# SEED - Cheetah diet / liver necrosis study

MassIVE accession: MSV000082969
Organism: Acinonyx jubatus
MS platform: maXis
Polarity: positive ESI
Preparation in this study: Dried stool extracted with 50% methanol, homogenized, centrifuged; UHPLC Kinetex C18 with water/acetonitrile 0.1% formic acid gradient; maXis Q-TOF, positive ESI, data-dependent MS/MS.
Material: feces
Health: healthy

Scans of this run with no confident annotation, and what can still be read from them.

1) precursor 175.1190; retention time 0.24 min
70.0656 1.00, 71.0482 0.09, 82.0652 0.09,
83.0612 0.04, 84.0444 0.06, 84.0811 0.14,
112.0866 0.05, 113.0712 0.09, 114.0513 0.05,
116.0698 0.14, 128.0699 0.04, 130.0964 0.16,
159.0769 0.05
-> Peaks explained: 116.0698 C5H10NO2+, 84.0811 C5H10N+, 70.0656 C4H8N+. [M+H]+ of C6H14N4O2, probably Arginine, NC(N)=NCCCC(N)C(=O)O. Likely class: Carboxylic acids and derivatives. Estimated probability 0.82.
Structure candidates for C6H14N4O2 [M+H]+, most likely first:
- Arginine, NC(N)=NCCCC(N)C(=O)O (82%)
- none of these (18%)

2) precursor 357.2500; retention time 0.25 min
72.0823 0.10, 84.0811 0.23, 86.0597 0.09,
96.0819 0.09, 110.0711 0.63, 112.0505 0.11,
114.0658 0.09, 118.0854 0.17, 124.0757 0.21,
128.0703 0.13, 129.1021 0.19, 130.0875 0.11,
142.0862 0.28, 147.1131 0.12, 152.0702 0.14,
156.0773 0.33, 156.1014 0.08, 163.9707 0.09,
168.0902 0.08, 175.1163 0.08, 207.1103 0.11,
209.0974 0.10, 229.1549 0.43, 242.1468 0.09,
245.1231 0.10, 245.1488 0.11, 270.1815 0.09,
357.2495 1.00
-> Ion formula probably C17H33N4O4+. The call may need more than this one scan. Estimated probability 0.70.

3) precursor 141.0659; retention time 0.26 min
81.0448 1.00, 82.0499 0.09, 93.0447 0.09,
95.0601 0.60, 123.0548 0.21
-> Peaks explained: 123.0548 C6H7N2O+, 95.0601 C5H7N2+, 93.0447 C5H5N2+, 81.0448 C4H5N2+. [M+H]+ of C6H8N2O2, probably imidazole propionate, O=C(O)CCc1c[nH]cn1. Likely class: Azoles. Estimated probability 0.71.
Structure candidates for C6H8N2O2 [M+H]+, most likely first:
- imidazole propionate, O=C(O)CCc1c[nH]cn1 (71%)
- none of these (29%)

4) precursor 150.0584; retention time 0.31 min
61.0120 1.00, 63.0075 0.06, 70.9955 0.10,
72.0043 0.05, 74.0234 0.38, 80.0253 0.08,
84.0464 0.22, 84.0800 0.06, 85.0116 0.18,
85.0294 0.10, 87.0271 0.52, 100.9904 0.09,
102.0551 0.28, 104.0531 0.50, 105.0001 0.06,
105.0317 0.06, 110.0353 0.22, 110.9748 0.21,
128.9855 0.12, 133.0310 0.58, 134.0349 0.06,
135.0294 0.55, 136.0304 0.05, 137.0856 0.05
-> Assigned ions: 133.0310 C5H9O2S+, 104.0531 C4H10NS+, 102.0551 C4H8NO2+, 87.0271 C4H7S+, 85.0116 C4H5S+, 74.0234 C2H4NO2+. Ion formula C5H12NO2S+; adduct and structure open. Estimated probability 1.00.

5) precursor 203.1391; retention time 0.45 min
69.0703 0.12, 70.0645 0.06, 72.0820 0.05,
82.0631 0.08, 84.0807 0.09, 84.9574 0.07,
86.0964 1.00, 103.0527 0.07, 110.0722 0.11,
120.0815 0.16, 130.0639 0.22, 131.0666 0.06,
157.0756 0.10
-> Main product ions: 120.0815 C8H10N+, 86.0964 C5H12N+. Ion C9H19N2O3+, likely [M+H]+ of C9H18N2O3; structure open. Likely class: Carboxylic acids and derivatives. Estimated probability 0.90.
Structure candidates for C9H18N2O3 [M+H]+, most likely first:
- Ala-Ile, CCC(C)C(NC(=O)C(C)N)C(=O)O (22%)
- Ala-Leu, CC(C)CC(NC(=O)C(C)N)C(=O)O (4%)
- none of these (74%)

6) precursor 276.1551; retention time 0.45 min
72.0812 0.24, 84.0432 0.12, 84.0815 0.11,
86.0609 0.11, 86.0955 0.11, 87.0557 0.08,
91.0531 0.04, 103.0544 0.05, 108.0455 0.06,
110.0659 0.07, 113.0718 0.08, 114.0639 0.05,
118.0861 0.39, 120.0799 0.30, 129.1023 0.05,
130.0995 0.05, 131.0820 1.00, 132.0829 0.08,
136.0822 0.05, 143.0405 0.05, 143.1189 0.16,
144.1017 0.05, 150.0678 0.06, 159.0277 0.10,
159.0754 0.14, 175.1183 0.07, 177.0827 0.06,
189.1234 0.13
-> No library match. No formula scored well. Fragments with one fitting formula: 131.0820 C5H11N2O2+, 118.0861 C5H12NO2+, 72.0812 C4H10N+.

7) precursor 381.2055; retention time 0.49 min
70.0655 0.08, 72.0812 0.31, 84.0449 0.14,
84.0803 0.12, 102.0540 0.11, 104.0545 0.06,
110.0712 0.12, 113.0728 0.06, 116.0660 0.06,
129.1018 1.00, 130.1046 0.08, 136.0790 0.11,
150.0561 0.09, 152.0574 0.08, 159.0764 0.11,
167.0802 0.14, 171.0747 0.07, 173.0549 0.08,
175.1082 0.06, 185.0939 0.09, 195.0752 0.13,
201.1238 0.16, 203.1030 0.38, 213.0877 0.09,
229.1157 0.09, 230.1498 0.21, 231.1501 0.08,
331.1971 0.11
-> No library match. No formula scored well. Fragments with one fitting formula: 129.1018 C6H13N2O+, 84.0449 C4H6NO+, 72.0812 C4H10N+.

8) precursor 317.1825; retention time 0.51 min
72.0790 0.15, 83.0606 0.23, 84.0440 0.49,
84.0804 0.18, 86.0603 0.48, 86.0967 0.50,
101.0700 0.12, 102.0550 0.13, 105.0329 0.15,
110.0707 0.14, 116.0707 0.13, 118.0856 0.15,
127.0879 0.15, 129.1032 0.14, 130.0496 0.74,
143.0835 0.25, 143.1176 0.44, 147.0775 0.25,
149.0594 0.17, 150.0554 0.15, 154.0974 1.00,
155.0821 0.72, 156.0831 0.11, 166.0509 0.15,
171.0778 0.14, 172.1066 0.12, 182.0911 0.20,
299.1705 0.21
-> Fragment formulas: 155.0821 C7H11N2O2+, 154.0974 C7H12N3O+, 130.0496 C5H8NO3+. Tentatively Gln-Ala-Val, CC(NC(=O)C(N)CCC(N)=O)C(=O)NC(C(=O)O)C(C)C or a related isomer (C13H24N4O5, [M+H]+). Estimated probability 0.53.
Structure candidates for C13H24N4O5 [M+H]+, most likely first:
- Gln-Ala-Val, CC(NC(=O)C(N)CCC(N)=O)C(=O)NC(C(=O)O)C(C)C (53%)
- none of these (47%)

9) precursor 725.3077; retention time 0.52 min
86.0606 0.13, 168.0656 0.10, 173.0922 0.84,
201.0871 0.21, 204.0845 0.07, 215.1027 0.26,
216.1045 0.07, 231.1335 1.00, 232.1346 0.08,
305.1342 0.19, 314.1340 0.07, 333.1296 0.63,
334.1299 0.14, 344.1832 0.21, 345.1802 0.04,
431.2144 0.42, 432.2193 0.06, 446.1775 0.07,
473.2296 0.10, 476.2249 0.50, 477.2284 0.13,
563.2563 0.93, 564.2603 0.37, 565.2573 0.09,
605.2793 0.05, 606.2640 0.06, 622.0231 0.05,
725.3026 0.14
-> Assigned ions: 231.1335 C10H19N2O4+, 173.0922 C7H13N2O3+. Ion formula probably C29H49N4O17+. Estimated probability 0.71.

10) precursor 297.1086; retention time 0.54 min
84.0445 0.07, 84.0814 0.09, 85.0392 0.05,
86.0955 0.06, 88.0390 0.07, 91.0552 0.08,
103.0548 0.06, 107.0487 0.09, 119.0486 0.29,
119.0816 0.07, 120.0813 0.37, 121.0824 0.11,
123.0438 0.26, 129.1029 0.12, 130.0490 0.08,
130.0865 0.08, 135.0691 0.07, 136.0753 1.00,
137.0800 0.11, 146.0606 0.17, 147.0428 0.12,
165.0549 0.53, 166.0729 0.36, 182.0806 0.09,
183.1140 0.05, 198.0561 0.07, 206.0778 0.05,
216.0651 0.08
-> Main product ions: 165.0549 C9H9O3+, 136.0753 C8H10NO+, 120.0813 C8H10N+, 119.0486 C8H7O+. Tentatively Aspartyltyrosine, NC(CC(=O)O)C(=O)NC(Cc1ccc(O)cc1)C(=O)O or a related isomer (C13H16N2O6, [M+H]+). Estimated probability 0.51.
Structure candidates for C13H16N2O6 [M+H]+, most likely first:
- Aspartyltyrosine, NC(CC(=O)O)C(=O)NC(Cc1ccc(O)cc1)C(=O)O (39%)
- NC(CC(=O)NC(Cc1ccc(O)cc1)C(=O)O)C(=O)O (30%)
- none of these (31%)

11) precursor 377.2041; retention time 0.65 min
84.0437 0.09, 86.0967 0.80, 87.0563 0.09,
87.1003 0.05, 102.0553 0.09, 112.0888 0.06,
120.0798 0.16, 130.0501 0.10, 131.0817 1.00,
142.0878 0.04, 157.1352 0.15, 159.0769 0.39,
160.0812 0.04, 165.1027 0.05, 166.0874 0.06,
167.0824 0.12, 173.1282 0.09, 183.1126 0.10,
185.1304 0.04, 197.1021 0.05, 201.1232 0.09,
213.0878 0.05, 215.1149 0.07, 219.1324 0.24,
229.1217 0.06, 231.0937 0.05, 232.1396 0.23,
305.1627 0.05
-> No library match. No formula scored well. Fragments with one fitting formula: 159.0769 C6H11N2O3+, 131.0817 C5H11N2O2+, 86.0967 C5H12N+. Often a marker: 86.0967 (leucine or isoleucine immonium); isomers are possible.

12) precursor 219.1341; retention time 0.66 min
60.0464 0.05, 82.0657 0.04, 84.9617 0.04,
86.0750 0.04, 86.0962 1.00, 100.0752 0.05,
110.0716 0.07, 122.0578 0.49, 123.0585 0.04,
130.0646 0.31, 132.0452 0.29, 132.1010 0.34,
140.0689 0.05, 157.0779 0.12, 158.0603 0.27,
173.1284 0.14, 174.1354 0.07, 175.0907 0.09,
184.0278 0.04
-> Fragments: 132.1010 C6H14NO2+, 130.0646 C9H8N+, 86.0962 C5H12N+. Tentatively Serylleucine, CC(C)CC(NC(=O)C(N)CO)C(=O)O or a related isomer (C9H18N2O4, [M+H]+). Likely class: Carboxylic acids and derivatives. Estimated probability 0.55.
Structure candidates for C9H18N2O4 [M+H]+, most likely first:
- Serylleucine, CC(C)CC(NC(=O)C(N)CO)C(=O)O (16%)
- Ser-Ile, CCC(C)C(NC(=O)C(N)CO)C(=O)O (4%)
- none of these (80%)

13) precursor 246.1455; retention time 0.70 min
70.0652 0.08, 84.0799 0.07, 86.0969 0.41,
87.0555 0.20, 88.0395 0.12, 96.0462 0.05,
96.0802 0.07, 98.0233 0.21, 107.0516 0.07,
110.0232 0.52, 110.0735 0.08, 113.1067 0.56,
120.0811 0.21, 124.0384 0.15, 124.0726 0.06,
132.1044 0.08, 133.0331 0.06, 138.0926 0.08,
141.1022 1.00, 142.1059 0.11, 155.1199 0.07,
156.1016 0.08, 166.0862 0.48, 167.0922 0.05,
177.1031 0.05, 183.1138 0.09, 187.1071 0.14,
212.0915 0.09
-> Main product ions: 141.1022 C7H13N2O+, 113.1067 C6H13N2+, 110.0232 C5H4NO2+. Tentatively Asn-Leu, CC(C)CC(NC(=O)C(N)CC(N)=O)C(=O)O or a related isomer (C10H19N3O4, [M+H]+). Likely class: Carboxylic acids and derivatives. Estimated probability 0.63.
Structure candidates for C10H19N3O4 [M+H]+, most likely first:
- Asn-Leu, CC(C)CC(NC(=O)C(N)CC(N)=O)C(=O)O (63%)
- Asparaginyl-Isoleucine, CCC(C)C(NC(=O)C(N)CC(N)=O)C(=O)O (4%)
- none of these (33%)

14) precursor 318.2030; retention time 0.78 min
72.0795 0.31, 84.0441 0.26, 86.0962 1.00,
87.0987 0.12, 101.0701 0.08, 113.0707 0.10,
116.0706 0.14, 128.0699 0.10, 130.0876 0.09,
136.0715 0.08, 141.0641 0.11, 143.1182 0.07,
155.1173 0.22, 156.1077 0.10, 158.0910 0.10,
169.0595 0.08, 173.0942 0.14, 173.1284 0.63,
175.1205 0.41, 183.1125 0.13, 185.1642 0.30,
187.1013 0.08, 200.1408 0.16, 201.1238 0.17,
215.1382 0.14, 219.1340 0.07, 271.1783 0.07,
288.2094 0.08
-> Assigned ions: 173.1284 C8H17N2O2+, 86.0962 C5H12N+. Ion formula probably C14H28N3O5+. Estimated probability 0.56.
Structure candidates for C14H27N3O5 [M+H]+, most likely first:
- Ser-Leu-Val, CC(C)CC(NC(=O)C(N)CO)C(=O)NC(C(=O)O)C(C)C (16%)
- Leu-Ser-Val, CC(C)CC(N)C(=O)NC(CO)C(=O)NC(C(=O)O)C(C)C (8%)
- Ser-Ile-Val, CCC(C)C(NC(=O)C(N)CO)C(=O)NC(C(=O)O)C(C)C (6%)
- Val-Ile-Ser, CCC(C)C(NC(=O)C(N)C(C)C)C(=O)NC(CO)C(=O)O (4%)
- Val-Leu-Ser, CC(C)CC(NC(=O)C(N)C(C)C)C(=O)NC(CO)C(=O)O (4%)
- none of these (62%)

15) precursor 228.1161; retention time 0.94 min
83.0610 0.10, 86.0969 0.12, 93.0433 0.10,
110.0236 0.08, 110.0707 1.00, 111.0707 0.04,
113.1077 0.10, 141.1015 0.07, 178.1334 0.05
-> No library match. No formula scored well. Fragments with one fitting formula: 113.1077 C6H13N2+, 86.0969 C5H12N+.

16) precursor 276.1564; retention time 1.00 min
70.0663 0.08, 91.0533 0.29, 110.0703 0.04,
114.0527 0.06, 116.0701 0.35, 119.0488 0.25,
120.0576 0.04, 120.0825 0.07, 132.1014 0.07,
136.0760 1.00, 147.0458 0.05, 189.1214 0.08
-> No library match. No formula scored well. Fragments with one fitting formula: 136.0760 C8H10NO+, 116.0701 C5H10NO2+. Often a marker: 136.0760 (tyrosine immonium); isomers are possible.

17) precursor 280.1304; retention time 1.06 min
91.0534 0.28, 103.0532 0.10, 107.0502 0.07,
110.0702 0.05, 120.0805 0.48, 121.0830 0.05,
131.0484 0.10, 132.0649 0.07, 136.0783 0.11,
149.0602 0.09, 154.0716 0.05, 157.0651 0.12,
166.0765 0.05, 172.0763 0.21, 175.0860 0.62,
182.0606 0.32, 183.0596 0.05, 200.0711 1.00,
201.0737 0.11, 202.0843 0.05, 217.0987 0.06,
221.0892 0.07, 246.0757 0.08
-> [M+H]+ of C13H17N3O4; probably asparaginyl-phenylalanine, NC(=O)CC(N)C(=O)NC(Cc1ccccc1)C(=O)O or a near isomer. Likely class: Carboxylic acids and derivatives. Estimated probability 0.78.
Structure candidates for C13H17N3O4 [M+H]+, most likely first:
- asparaginyl-phenylalanine, NC(=O)CC(N)C(=O)NC(Cc1ccccc1)C(=O)O (78%)
- none of these (22%)

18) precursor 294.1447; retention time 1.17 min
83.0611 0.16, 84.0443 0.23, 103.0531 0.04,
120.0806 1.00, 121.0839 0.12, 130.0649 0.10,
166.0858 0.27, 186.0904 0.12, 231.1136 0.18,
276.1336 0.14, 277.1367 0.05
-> Main product ions: 166.0858 C9H12NO2+, 120.0806 C8H10N+, 84.0443 C4H6NO+. [M+H]+ of C14H19N3O4; probably Gln-Phe, NC(=O)CCC(N)C(=O)NC(Cc1ccccc1)C(=O)O or a near isomer. Likely class: Carboxylic acids and derivatives. Estimated probability 0.75.
Structure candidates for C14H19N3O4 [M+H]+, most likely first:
- Gln-Phe, NC(=O)CCC(N)C(=O)NC(Cc1ccccc1)C(=O)O (75%)
- none of these (25%)

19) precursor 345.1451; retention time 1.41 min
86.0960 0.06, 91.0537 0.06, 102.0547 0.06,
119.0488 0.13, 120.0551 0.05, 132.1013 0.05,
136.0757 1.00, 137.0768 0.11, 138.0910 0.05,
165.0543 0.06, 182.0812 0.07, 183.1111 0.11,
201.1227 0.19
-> Assigned ions: 182.0812 C9H12NO3+, 165.0543 C9H9O3+, 136.0757 C8H10NO+, 119.0488 C8H7O+, 102.0547 C4H8NO2+, 86.0960 C5H12N+. Tentatively Tyr-Tyr, NC(Cc1ccc(O)cc1)C(=O)NC(Cc1ccc(O)cc1)C(=O)O or a related isomer (C18H20N2O5, [M+H]+). Likely class: Carboxylic acids and derivatives. Estimated probability 0.66.
Structure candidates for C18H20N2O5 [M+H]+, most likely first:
- Tyr-Tyr, NC(Cc1ccc(O)cc1)C(=O)NC(Cc1ccc(O)cc1)C(=O)O (66%)
- none of these (34%)
